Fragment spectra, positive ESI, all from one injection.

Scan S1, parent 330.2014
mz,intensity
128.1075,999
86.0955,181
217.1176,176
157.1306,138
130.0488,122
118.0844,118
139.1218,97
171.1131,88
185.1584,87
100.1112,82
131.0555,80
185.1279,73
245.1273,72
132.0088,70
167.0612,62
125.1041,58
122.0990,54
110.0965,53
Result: By mass alone: 118.0844 C5H12NO2+, 100.1112 C6H14N+, 86.0955 C5H12N+. Possible markers: 86.0955 (leucine or isoleucine immonium). Candidate ion formulas, none certain: C15H28N3O5+ (score 0.15, explains 76%). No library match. Elutes at 3.1 min.

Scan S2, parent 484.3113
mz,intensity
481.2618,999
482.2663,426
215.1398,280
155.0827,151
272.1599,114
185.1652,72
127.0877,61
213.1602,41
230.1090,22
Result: Ion C23H42N5O6+, likely [M+H]+ of C23H41N5O6; structure open. Much of the strong signal is not assigned to this ion. Elutes at 3.1 min.

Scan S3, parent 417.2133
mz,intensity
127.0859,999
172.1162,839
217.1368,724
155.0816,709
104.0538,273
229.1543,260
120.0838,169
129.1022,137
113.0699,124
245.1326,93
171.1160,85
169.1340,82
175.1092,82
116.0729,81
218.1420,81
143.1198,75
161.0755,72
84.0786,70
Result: Ion C21H29N4O5+, likely [M+H]+ of C21H28N4O5; structure open. Class: Polypeptides. This scan alone may not settle the call. Elutes at 3.1 min.
Chance of each structure for C21H28N4O5 [M+H]+: NCC(=O)N1CCCC1C(=O)NC(Cc1ccccc1)C(=O)N1CCCC1C(=O)O (in silico): 0.16; something else: 0.84
Peaks: 113.0699 C5H9N2O+; 127.0859 C6H11N2O+; 129.1022 C6H13N2O+; 155.0816 C7H11N2O2+; 169.1340 C9H17N2O+; 171.1160 C13H15+; 229.1543 C11H21N2O3+; 245.1326 C19H17+

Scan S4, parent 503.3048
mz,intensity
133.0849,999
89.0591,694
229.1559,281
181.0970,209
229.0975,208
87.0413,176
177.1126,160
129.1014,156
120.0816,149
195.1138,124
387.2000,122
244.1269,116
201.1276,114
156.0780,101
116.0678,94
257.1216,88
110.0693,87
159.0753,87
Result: By mass alone: 89.0591 C4H9O2+. Possible markers: 89.0591 (polyethylene glycol unit). Formula: undetermined. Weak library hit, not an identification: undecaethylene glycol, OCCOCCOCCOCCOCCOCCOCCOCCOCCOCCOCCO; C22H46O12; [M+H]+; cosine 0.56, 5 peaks. Elutes at 3.2 min.

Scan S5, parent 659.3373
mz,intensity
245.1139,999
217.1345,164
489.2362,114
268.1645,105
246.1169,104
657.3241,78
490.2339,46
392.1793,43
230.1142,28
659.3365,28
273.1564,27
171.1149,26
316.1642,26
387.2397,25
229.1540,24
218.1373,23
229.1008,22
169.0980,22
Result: [M+H]+ of C32H46N6O9; probably CC(NC(=O)C(N)C(C)C)C(=O)N1CCCC1C(=O)NC(Cc1ccccc1)C(=O)N1CCCC1C(=O)NC(CCC(=O)O)C(=O)O or a near isomer. Class: Carboxylic acids and derivatives. Elutes at 3.2 min.
Chance of each structure for C32H46N6O9 [M+H]+: CC(NC(=O)C(N)C(C)C)C(=O)N1CCCC1C(=O)NC(Cc1ccccc1)C(=O)N1CCCC1C(=O)NC(CCC(=O)O)C(=O)O: 0.79; something else: 0.21
Peaks: 217.1345 C13H17N2O+; 268.1645 C13H22N3O3+; 659.3365 C32H47N6O9+ precursor

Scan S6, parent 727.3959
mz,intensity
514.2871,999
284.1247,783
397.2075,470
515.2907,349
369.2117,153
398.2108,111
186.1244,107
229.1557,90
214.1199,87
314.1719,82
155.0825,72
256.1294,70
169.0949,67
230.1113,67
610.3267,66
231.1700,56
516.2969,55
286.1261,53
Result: Best ion formula, uncertain: C32H55N8O11+. Elutes at 3.2 min.
Peaks: 155.0825 C7H11N2O2+; 186.1244 C8H16N3O2+; 231.1700 C11H23N2O3+

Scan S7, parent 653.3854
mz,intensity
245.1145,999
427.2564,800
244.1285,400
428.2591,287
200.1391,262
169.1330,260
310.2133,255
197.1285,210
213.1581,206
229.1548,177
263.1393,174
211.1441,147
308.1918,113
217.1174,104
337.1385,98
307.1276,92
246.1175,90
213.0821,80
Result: [M+H]+ of C31H52N6O9; a weak lead is CC(C)CC(NC(=O)C(N)C(C)C)C(=O)N1CCCC1C(=O)NC(C(=O)N1CCCC1C(=O)NC(CCC(=O)O)C(=O)O)C(C)C or something close to it. Elutes at 3.2 min.
Chance of each structure for C31H52N6O9 [M+H]+: CC(C)CC(NC(=O)C(N)C(C)C)C(=O)N1CCCC1C(=O)NC(C(=O)N1CCCC1C(=O)NC(CCC(=O)O)C(=O)O)C(C)C: 0.33; something else: 0.67
Peaks: 169.1330 C9H17N2O+; 197.1285 C10H17N2O2+; 200.1391 C9H18N3O2+; 211.1441 C11H19N2O2+; 213.0821 C4H13N4O6+; 213.1581 C11H21N2O2+; 229.1548 C11H21N2O3+; 244.1285 C10H18N3O4+; 308.1918 C11H26N5O5+

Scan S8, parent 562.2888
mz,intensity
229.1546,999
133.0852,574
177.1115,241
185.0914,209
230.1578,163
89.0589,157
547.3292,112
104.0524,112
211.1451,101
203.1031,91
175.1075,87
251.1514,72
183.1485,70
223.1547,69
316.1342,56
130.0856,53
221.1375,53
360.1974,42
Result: Ion C24H44N5O8S+, likely [M+H]+ of C24H43N5O8S; structure open. Elutes at 3.2 min.
Peaks: 89.0589 C4H9O2+; 104.0524 C4H10NS+; 130.0856 C6H12NO2+; 133.0852 C6H13O3+; 175.1075 C7H15N2O3+; 183.1485 C10H19N2O+; 185.0914 C8H13N2O3+; 203.1031 C8H15N2O4+; 229.1546 C11H21N2O3+; 316.1342 C13H22N3O4S+

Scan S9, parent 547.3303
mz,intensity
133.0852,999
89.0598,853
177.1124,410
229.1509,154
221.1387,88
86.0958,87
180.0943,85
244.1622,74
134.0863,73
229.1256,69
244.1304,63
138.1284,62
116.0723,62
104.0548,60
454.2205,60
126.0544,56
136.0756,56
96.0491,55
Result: [M+H]+ of C24H50O13, probably dodecaethylene glycol, OCCOCCOCCOCCOCCOCCOCCOCCOCCOCCOCCOCCO. Elutes at 3.2 min.
Chance of each structure for C24H50O13 [M+H]+: dodecaethylene glycol, OCCOCCOCCOCCOCCOCCOCCOCCOCCOCCOCCOCCO: 0.83; OCCOCCOCCOCCOCCOCCCCOCCOCCOCCOCCOCCOO: 0.04; something else: 0.13
Peaks: 89.0598 C4H9O2+ (*CCOCCO); 133.0852 C6H13O3+ (*CCOCCOCCO); 177.1124 C8H17O4+ (*CCOCCOCCOCCO); 221.1387 C10H21O5+ (*CCOCCOCCOCCOCCO)

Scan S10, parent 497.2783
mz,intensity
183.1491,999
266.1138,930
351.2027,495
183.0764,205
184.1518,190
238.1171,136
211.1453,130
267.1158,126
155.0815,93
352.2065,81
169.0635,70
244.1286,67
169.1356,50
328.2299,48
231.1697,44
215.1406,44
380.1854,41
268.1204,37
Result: Ion C23H38N5O7+, likely [M+H]+ of C23H37N5O7; structure open. Class: Polypeptides. The selected precursor is its M+1 isotope peak. Elutes at 3.3 min.

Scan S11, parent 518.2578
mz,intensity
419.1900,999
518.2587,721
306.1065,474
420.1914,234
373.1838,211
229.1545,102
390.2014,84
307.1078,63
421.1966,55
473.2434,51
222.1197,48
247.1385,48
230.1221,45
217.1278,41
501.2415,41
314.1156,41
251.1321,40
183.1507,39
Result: Ion C23H37N5NaO7+, likely [M+Na]+ of C23H37N5O7; structure open. This scan alone may not settle the call. Elutes at 3.3 min.
Peaks: 251.1321 C8H19N4O5+; 518.2587 C23H37N5NaO7+ precursor

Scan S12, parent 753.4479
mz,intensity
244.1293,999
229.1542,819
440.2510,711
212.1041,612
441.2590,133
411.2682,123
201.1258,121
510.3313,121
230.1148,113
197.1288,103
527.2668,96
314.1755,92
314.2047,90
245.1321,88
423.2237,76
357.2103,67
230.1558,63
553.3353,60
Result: Ion C35H61N8O10+, likely [M+H]+ of C35H60N8O10; structure open. Elutes at 3.3 min.
Peaks: 197.1288 C10H17N2O2+; 201.1258 C14H17O+; 229.1542 C11H21N2O3+; 527.2668 C24H39N4O9+

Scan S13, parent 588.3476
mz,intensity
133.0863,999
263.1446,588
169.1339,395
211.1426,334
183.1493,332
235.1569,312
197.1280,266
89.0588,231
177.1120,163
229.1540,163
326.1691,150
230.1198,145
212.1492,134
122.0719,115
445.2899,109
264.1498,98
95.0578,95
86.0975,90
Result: By mass alone: 89.0588 C4H9O2+, 86.0975 C5H12N+. Possible markers: 89.0588 (polyethylene glycol unit). Formula: undetermined. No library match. Elutes at 3.3 min.

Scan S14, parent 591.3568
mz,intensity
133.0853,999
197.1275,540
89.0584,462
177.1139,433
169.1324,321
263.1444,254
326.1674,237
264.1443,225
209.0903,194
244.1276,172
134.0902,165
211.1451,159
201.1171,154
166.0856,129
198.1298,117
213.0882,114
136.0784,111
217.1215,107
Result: [M+H]+ of C26H54O14, probably HO-PEG13-OH, OCCOCCOCCOCCOCCOCCOCCOCCOCCOCCOCCOCCOCCO. Much of the strong signal is not assigned to this ion. Elutes at 3.3 min.

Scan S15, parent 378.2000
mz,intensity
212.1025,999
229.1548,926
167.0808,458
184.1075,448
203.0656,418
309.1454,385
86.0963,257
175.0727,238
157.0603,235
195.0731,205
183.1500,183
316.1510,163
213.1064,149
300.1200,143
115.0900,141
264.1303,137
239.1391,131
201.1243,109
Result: Reads as magnesium adduct ion (MgC18H30N2O5+). Elutes at 3.3 min.

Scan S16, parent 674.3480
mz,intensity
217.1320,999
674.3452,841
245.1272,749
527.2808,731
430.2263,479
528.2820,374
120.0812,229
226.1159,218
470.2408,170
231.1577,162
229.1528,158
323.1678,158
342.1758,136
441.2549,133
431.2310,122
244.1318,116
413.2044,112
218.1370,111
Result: [M+H]+ of C32H47N7O9; probably CC(C)C(NC(=O)C(CO)NC(=O)C(CCC(N)=O)NC(=O)C1CCCN1C(=O)C1CCCN1C(=O)C(N)Cc1ccccc1)C(=O)O or a near isomer. Class: Polypeptides. Elutes at 3.3 min.
Chance of each structure for C32H47N7O9 [M+H]+: CC(C)C(NC(=O)C(CO)NC(=O)C(CCC(N)=O)NC(=O)C1CCCN1C(=O)C1CCCN1C(=O)C(N)Cc1ccccc1)C(=O)O: 0.71; something else: 0.29
Peaks: 120.0812 C8H10N+; 217.1320 C13H17N2O+; 229.1528 C11H21N2O3+; 245.1272 C14H17N2O2+; 674.3452 C32H48N7O9+ precursor

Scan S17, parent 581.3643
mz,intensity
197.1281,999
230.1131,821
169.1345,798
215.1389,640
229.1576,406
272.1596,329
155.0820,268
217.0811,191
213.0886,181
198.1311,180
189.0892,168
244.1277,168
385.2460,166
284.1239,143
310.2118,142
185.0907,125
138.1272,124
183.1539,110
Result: [M+H]+ of C28H48N6O7; a weak lead is CC(C)CC(NC(=O)C(NC(=O)C1CCCN1)C(C)C)C(=O)NCC(=O)N1CCCC1C(=O)NC(C(=O)O)C(C)C or something close to it. Elutes at 3.3 min.
Chance of each structure for C28H48N6O7 [M+H]+: CC(C)CC(NC(=O)C(NC(=O)C1CCCN1)C(C)C)C(=O)NCC(=O)N1CCCC1C(=O)NC(C(=O)O)C(C)C: 0.41; something else: 0.59
Peaks: 138.1272 C9H16N+; 155.0820 C7H11N2O2+; 169.1345 C9H17N2O+; 185.0907 C8H13N2O3+; 197.1281 C10H17N2O2+; 215.1389 C10H19N2O3+; 229.1576 C16H21O+; 230.1131 C9H16N3O4+; 244.1277 C10H18N3O4+; 272.1596 C12H22N3O4+; 284.1239 C12H18N3O5+; 310.2118 C16H28N3O3+

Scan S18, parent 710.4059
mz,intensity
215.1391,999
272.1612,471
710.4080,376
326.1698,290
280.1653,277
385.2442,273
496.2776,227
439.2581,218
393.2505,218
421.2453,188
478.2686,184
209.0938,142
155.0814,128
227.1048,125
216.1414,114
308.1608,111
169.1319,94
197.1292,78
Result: [M+H]+ of C33H55N7O10; a weak lead is CC(C)CC(NC(=O)C(NC(=O)C1CCCN1C(=O)C(N)CCC(=O)O)C(C)C)C(=O)NCC(=O)N1CCCC1C(=O)NC(C(=O)O)C(C)C or something close to it. Class: Polypeptides. Elutes at 3.4 min.
Chance of each structure for C33H55N7O10 [M+H]+: CC(C)CC(NC(=O)C(NC(=O)C1CCCN1C(=O)C(N)CCC(=O)O)C(C)C)C(=O)NCC(=O)N1CCCC1C(=O)NC(C(=O)O)C(C)C: 0.66; something else: 0.34
Peaks: 155.0814 C7H11N2O2+; 197.1292 C10H17N2O2+; 215.1391 C10H19N2O3+; 280.1653 C14H22N3O3+; 496.2776 C23H38N5O7+; 710.4080 C33H56N7O10+ precursor

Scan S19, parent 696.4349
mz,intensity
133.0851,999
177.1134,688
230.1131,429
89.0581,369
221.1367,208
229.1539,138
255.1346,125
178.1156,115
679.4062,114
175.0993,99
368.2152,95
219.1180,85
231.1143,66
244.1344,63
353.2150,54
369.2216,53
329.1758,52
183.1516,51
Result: Tentatively HO-PEG15-OH, OCCOCCOCCOCCOCCOCCOCCOCCOCCOCCOCCOCCOCCOCCOCCO (C30H62O16, [M+NH4]+). Class: Organooxygen compounds. Elutes at 3.4 min.
Chance of each structure for C30H62O16 [M+NH4]+: HO-PEG15-OH, OCCOCCOCCOCCOCCOCCOCCOCCOCCOCCOCCOCCOCCOCCOCCO: 0.70; something else: 0.30
Peaks: 89.0581 C4H9O2+; 133.0851 C6H13O3+; 177.1134 C8H17O4+; 219.1180 C17H15+; 221.1367 C10H21O5+; 244.1344 C15H18NO2+; 255.1346 C17H19O2+; 329.1758 C20H25O4+; 353.2150 C16H33O8+; 369.2216 C27H29O+; 679.4062 C30H63O16+ (NH3 lost)

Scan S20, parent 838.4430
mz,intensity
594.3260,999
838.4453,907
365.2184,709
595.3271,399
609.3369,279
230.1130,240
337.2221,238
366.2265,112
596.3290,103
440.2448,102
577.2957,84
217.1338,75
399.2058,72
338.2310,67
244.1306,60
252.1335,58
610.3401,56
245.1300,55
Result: [M+H]+ of C41H59N9O10; a weak lead is CCC(C)C(NC(=O)C1CCCN1C(=O)CNC(=O)C1CCCN1C(=O)C(Cc1ccccc1)NC(=O)C1CCCN1)C(=O)N1CCCC1C(=O)NC(CC(N)=O)C(=O)O or something close to it. Class: Peptidomimetics. Elutes at 3.4 min.
Chance of each structure for C41H59N9O10 [M+H]+: CCC(C)C(NC(=O)C1CCCN1C(=O)CNC(=O)C1CCCN1C(=O)C(Cc1ccccc1)NC(=O)C1CCCN1)C(=O)N1CCCC1C(=O)NC(CC(N)=O)C(=O)O: 0.51; CC(C)CC(NC(=O)C1CCCN1C(=O)CNC(=O)C1CCCN1C(=O)C(Cc1ccccc1)NC(=O)C1CCCN1)C(=O)N1CCCC1C(=O)NC(CC(N)=O)C(=O)O (in silico): 0.05; something else: 0.44
Peaks: 217.1338 C13H17N2O+; 838.4453 C41H60N9O10+ precursor

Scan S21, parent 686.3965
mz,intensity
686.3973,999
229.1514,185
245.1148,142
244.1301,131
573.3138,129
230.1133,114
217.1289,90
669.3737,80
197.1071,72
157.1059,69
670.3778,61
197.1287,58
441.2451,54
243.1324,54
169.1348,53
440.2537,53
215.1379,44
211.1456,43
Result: [M+H]+ of C33H51N9O7; a weak lead is CCC(C)C(NC(=O)C1CCCN1C(=O)C(Cc1ccccc1)NC(=O)C1CCCN1C(=O)CNC(=O)C(N)CCCNC(=N)N)C(=O)O or something close to it. This scan alone may not settle the call. Elutes at 3.5 min.
Chance of each structure for C33H51N9O7 [M+H]+: CCC(C)C(NC(=O)C1CCCN1C(=O)C(Cc1ccccc1)NC(=O)C1CCCN1C(=O)CNC(=O)C(N)CCCNC(=N)N)C(=O)O: 0.64; something else: 0.36
Peaks: 169.1348 C9H17N2O+; 197.1071 C13H13N2+; 197.1287 C10H17N2O2+; 217.1289 C8H17N4O3+; 669.3737 C33H49N8O7+ (NH3 lost); 686.3973 C33H52N9O7+ precursor

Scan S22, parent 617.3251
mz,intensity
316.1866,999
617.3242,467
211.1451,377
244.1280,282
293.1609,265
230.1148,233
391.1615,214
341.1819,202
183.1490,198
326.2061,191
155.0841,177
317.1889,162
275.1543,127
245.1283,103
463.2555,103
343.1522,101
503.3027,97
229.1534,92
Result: Ion C30H45N6O8+, likely [M+H]+ of C30H44N6O8; structure open. Class: Polypeptides. This scan alone may not settle the call. Elutes at 3.5 min.
Chance of each structure for C30H44N6O8 [M+H]+: CCC(C)C(NC(=O)C1CCCN1C(=O)C(Cc1ccccc1)NC(=O)C1CCCN1C(=O)CN)C(=O)NC(CO)C(=O)O (in silico): 0.07; CC(C)CC(NC(=O)C1CCCN1C(=O)C(Cc1ccccc1)NC(=O)C1CCCN1C(=O)CN)C(=O)NC(CO)C(=O)O (in silico): 0.03; something else: 0.90
Peaks: 155.0841 C12H11+; 183.1490 C10H19N2O+; 229.1534 C11H21N2O3+; 244.1280 C10H18N3O4+; 245.1283 C14H17N2O2+; 275.1543 C19H19N2+; 391.1615 C18H23N4O6+; 617.3242 C30H45N6O8+ precursor

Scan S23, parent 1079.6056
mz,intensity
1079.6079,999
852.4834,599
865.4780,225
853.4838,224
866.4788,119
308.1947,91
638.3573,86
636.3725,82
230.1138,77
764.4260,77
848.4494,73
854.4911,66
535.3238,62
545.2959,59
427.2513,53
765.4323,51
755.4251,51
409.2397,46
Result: [M+H]+ of C49H82N12O15; a weak lead is CCC(C)C(NC(=O)C(N)CC(N)=O)C(=O)N1CCCC1C(=O)N1CCCC1C(=O)NC(CC(C)C)C(=O)NC(C(=O)NC(CCC(N)=O)C(=O)NC(C(=O)N1CCCC1C(=O)NC(C(=O)O)C(C)C)C(C)O)C(C)O or something close to it. Class: Polypeptides. Elutes at 3.5 min.
Chance of each structure for C49H82N12O15 [M+H]+: CCC(C)C(NC(=O)C(N)CC(N)=O)C(=O)N1CCCC1C(=O)N1CCCC1C(=O)NC(CC(C)C)C(=O)NC(C(=O)NC(CCC(N)=O)C(=O)NC(C(=O)N1CCCC1C(=O)NC(C(=O)O)C(C)C)C(C)O)C(C)O: 0.34; CC(C)CC(NC(=O)C1CCCN1C(=O)C1CCCN1C(=O)C(CC(C)C)NC(=O)C(N)CC(N)=O)C(=O)NC(C(=O)NC(CCC(N)=O)C(=O)NC(C(=O)N1CCCC1C(=O)NC(C(=O)O)C(C)C)C(C)O)C(C)O (in silico): 0.03; something else: 0.63

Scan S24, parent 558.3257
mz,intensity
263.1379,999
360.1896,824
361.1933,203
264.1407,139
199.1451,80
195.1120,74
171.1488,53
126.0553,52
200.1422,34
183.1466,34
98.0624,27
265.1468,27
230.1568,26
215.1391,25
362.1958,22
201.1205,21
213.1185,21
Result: [M+H]+ of C29H43N5O6; probably CC(C)C(N)C(=O)NC(C(=O)N1CCCC1C(=O)N1CCCC1C(=O)NC(Cc1ccccc1)C(=O)O)C(C)C or a near isomer. Class: Polypeptides. Elutes at 3.5 min.
Chance of each structure for C29H43N5O6 [M+H]+: CC(C)C(N)C(=O)NC(C(=O)N1CCCC1C(=O)N1CCCC1C(=O)NC(Cc1ccccc1)C(=O)O)C(C)C: 0.77; something else: 0.23
Peaks: 126.0553 C6H8NO2+; 171.1488 C9H19N2O+; 195.1120 C10H15N2O2+; 199.1451 C10H19N2O2+; 263.1379 C14H19N2O3+

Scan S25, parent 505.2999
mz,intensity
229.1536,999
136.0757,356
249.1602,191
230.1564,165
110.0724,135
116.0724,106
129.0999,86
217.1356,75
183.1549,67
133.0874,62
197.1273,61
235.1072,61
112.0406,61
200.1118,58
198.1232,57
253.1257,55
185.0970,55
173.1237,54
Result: [M+H]+ of C26H40N4O6; a weak lead is CCC(C)C(NC(=O)C1CCCN1C(=O)C(NC(=O)C(N)Cc1ccc(O)cc1)C(C)CC)C(=O)O or something close to it. This scan alone may not settle the call. Elutes at 3.5 min.
Chance of each structure for C26H40N4O6 [M+H]+: CCC(C)C(NC(=O)C1CCCN1C(=O)C(NC(=O)C(N)Cc1ccc(O)cc1)C(C)CC)C(=O)O: 0.34; CCC(C)C(NC(=O)C1CCCN1C(=O)C(CC(C)C)NC(=O)C(N)Cc1ccc(O)cc1)C(=O)O (in silico): 0.03; something else: 0.63
Peaks: 112.0406 C5H6NO2+; 136.0757 C8H10NO+; 185.0970 C13H13O+; 197.1273 C10H17N2O2+; 198.1232 C9H16N3O2+; 229.1536 C11H21N2O3+; 235.1072 C12H15N2O3+

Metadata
Acquired on: maXis
This injection: time: 1 h; setting: bioreactor; treatment: Tyrosocholic acid
Title: Bile Acid Bioreactor Samples
